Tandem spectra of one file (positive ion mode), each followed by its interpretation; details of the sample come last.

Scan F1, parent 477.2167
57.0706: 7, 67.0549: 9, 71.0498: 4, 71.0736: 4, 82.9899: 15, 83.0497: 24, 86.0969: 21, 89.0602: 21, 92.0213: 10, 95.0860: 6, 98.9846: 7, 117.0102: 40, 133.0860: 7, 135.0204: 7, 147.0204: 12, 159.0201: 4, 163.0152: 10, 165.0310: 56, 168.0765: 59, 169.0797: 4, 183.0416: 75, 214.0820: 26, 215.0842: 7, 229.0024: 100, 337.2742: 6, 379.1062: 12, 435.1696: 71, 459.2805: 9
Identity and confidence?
Fragments with one fitting formula: 133.0860 C6H13O3+, 95.0860 C7H11+, 89.0602 C4H9O2+, 86.0969 C5H12N+, 83.0497 C5H7O+, 67.0549 C5H7+. RT = 3.6 min

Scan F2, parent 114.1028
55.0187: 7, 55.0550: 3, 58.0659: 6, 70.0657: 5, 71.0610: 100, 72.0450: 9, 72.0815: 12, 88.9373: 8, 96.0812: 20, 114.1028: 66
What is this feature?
C5H12N3+; most likely C5H11N3 as [M+H]+. No structure assigned. RT = 3.6 min.
Annotated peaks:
58.0659 = C3H8N+ (C2H4N2 lost)
70.0657 = C4H8N+ (CH4N2 lost)
71.0610 = C3H7N2+ (C2H5N lost)
72.0815 = C4H10N+ (CH2N2 lost)
114.1028 = precursor

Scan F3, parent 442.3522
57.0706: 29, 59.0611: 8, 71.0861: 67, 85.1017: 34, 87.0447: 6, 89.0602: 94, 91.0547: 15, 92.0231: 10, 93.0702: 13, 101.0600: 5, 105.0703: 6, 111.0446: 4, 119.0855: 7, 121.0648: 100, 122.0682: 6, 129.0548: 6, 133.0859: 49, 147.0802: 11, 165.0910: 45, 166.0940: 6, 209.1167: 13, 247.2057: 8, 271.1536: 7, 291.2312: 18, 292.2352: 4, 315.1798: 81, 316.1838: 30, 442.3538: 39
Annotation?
C25H48NO5+; most likely C25H44O5 as [M+NH4]+. No structure assigned. RT = 3.5 min.
Annotated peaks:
57.0706 = C4H9+
71.0861 = C5H11+
85.1017 = C6H13+
87.0447 = C4H7O2+
91.0547 = C7H7+
93.0702 = C7H9+
101.0600 = C5H9O2+
105.0703 = C8H9+
119.0855 = C9H11+
121.0648 = C8H9O+
129.0548 = C6H9O3+
147.0802 = C10H11O+
165.0910 = C10H13O2+
442.3538 = precursor

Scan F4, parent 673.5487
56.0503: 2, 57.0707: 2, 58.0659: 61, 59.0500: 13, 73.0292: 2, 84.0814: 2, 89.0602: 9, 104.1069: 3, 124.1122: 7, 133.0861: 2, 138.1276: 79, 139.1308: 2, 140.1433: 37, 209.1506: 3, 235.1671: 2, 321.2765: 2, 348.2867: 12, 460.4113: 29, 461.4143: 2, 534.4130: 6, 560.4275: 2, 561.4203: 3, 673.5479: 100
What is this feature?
Fragments with one fitting formula: 140.1433 C9H18N+, 138.1276 C9H16N+, 124.1122 C8H14N+, 89.0602 C4H9O2+. RT = 3.6 min

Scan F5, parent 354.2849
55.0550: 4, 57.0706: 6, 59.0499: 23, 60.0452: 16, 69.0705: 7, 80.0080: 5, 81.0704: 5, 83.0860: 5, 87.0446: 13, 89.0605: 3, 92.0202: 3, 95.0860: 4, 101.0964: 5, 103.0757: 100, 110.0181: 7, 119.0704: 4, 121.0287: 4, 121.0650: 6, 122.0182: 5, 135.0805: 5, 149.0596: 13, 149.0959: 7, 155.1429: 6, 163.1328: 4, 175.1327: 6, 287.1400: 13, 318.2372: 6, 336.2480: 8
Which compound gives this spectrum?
C17H40NO6+; most likely C17H36O6 as [M+NH4]+. No structure assigned. RT = 3.6 min.
Possible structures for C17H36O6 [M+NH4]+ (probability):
CCCCOCCOCCOCOCCOCCOCCCC 0.39
none of these 0.61
Annotated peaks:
55.0550 = C4H7+
57.0706 = C4H9+
59.0499 = C3H7O+
69.0705 = C5H9+
81.0704 = C6H9+
83.0860 = C6H11+
87.0446 = C4H7O2+
95.0860 = C7H11+
101.0964 = C6H13O+
103.0757 = C5H11O2+
119.0704 = C5H11O3+
121.0650 = C8H9O+
135.0805 = C9H11O+
149.0959 = C10H13O+
155.1429 = C10H19O+
175.1327 = C9H19O3+

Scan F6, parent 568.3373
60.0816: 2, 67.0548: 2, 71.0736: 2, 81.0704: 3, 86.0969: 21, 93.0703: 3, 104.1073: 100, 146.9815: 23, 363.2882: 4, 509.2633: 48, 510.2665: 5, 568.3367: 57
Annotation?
A weak lead: LPC 20:3, C28H52NO7P, [M+Na]+. RT = 3.6 min.
Annotated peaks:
86.0969 = C5H12N+
104.1073 = C5H14NO+
146.9815 = C2H5NaO4P+
363.2882 = C21H40NaO3+
568.3367 = precursor

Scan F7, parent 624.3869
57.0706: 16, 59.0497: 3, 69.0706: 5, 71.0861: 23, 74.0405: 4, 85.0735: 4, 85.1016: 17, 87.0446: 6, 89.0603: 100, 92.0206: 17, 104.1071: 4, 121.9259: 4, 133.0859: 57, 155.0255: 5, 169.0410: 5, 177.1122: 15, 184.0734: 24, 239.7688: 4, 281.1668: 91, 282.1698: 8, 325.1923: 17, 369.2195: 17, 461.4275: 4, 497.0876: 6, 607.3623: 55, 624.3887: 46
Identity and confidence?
Mass differences fit NH3 to 607.3623. Fragments with one fitting formula: 133.0859 C6H13O3+, 89.0603 C4H9O2+, 87.0446 C4H7O2+, 85.1016 C6H13+, 71.0861 C5H11+. RT = 3.6 min

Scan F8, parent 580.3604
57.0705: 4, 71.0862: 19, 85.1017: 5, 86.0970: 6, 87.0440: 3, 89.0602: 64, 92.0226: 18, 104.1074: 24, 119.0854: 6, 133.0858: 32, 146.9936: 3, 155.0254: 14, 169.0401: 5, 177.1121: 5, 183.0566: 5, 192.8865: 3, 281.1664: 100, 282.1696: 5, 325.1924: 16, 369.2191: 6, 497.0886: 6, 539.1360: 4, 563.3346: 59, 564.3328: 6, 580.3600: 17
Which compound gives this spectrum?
Mass differences fit NH3 to 563.3346. Fragments with one fitting formula: 133.0858 C6H13O3+, 119.0854 C9H11+, 104.1074 C5H14NO+, 89.0602 C4H9O2+, 86.0970 C5H12N+, 85.1017 C6H13+, 71.0862 C5H11+. RT = 3.6 min

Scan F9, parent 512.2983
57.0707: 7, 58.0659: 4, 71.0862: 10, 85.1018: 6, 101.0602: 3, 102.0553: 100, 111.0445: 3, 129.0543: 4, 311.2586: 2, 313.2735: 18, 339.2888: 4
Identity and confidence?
Fragments with one fitting formula: 102.0553 C4H8NO2+, 85.1018 C6H13+, 71.0862 C5H11+. RT = 3.5 min

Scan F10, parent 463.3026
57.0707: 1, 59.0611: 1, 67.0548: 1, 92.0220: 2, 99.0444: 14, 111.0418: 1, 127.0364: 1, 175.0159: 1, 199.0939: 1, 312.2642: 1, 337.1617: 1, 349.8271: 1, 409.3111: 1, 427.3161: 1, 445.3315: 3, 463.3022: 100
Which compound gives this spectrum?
Best ion formula, uncertain: C25H44NaO6+. This scan alone may not settle the call. RT = 3.5 min.
Annotated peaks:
57.0707 = C4H9+
67.0548 = C5H7+
99.0444 = C5H7O2+
111.0418 = C4H8NaO2+
127.0364 = C4H8NaO3+
199.0939 = C8H16NaO4+
463.3022 = precursor

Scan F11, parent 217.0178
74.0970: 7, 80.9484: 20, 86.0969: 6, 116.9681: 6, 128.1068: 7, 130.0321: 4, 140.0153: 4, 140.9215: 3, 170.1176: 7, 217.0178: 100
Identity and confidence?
No annotation. RT = 3.5 min

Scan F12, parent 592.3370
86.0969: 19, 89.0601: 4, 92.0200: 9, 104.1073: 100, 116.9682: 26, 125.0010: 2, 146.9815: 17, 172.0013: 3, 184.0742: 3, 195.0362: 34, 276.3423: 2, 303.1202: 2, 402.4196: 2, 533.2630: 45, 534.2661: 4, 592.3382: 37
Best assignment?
Probably LPC 22:5, C30H52NO7P, as [M+Na]+. RT = 3.6 min.
Annotated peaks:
86.0969 = C5H12N+
104.1073 = C5H14NO+
146.9815 = C2H5NaO4P+
592.3382 = precursor

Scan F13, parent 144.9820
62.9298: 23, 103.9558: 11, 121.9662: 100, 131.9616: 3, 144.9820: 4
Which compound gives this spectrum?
Likely inorganic or metal-containing ion. RT = 3.5 min

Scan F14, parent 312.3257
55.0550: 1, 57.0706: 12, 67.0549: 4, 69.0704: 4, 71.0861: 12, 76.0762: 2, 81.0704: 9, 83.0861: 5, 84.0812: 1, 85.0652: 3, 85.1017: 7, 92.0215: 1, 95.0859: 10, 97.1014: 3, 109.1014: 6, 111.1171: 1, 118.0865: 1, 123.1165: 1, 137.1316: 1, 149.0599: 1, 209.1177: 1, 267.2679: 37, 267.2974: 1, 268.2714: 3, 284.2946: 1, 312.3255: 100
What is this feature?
Ion formula C20H42NO+; adduct and structure open. RT = 3.5 min.
Annotated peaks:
57.0706 = C4H9+
67.0549 = C5H7+
69.0704 = C5H9+
71.0861 = C5H11+
76.0762 = C3H10NO+
81.0704 = C6H9+
83.0861 = C6H11+
85.0652 = C5H9O+
85.1017 = C6H13+
95.0859 = C7H11+
97.1014 = C7H13+
109.1014 = C8H13+
312.3255 = precursor

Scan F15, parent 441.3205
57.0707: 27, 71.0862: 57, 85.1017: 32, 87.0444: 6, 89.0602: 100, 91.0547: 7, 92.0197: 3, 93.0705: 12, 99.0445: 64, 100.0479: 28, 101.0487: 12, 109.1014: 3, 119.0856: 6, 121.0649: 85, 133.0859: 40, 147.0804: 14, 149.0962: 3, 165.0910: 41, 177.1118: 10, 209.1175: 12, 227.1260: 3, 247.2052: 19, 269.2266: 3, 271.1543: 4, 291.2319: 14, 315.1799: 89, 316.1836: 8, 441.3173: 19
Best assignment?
[M+H]+ of C25H44O6; a weak lead is CCCCCCCCCc1ccc(OCCOCCOCCOCCOCCO)cc1 or something close to it. RT = 3.6 min.
Possible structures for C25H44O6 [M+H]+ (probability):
CCCCCCC(C)(C)c1ccc(OCCOCCOCCOCCOCCO)cc1 0.23
CCCCCCCCCc1ccc(OCCOCCOCCOCCOCCO)cc1 0.22
none of these 0.55
Annotated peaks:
57.0707 = C4H9+
71.0862 = C5H11+
85.1017 = C6H13+
87.0444 = C4H7O2+
91.0547 = C7H7+
93.0705 = C7H9+
99.0445 = C5H7O2+
119.0856 = C9H11+
121.0649 = C8H9O+
147.0804 = C10H11O+
165.0910 = C10H13O2+
209.1175 = C12H17O3+
291.2319 = C19H31O2+
441.3173 = precursor

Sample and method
Organism or sample type: Homo sapiens
Acquired on: Q-Exactive MS
Study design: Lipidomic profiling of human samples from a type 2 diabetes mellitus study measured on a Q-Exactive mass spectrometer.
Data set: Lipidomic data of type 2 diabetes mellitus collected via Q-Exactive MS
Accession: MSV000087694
